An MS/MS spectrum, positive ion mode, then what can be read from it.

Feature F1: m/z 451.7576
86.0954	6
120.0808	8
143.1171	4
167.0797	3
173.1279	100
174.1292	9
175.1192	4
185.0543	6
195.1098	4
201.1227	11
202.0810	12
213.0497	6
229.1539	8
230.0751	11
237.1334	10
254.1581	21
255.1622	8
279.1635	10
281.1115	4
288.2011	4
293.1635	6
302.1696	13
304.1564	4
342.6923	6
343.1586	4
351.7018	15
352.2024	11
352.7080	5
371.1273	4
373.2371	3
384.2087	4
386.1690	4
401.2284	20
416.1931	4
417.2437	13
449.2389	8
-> Low-mass fragments fit 120.0808 C8H10N+, 86.0954 C5H12N+. Formula: undetermined. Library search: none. Eluted at 3.9 min.

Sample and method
Species: Homo sapiens
Acquired on: maXis
Preparation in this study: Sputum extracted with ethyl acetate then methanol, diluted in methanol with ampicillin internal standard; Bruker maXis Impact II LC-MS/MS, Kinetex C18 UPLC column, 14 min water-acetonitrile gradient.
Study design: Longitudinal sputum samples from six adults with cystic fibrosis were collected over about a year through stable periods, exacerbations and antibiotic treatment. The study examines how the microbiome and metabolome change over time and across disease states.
Clinical group: cystic fibrosis
Material: sputum
Method: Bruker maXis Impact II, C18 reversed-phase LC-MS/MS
Extract: ethyl acetate and methanol
Project: Longitudinal CF Sputum Samples
Keywords: Cystic Fibrosis
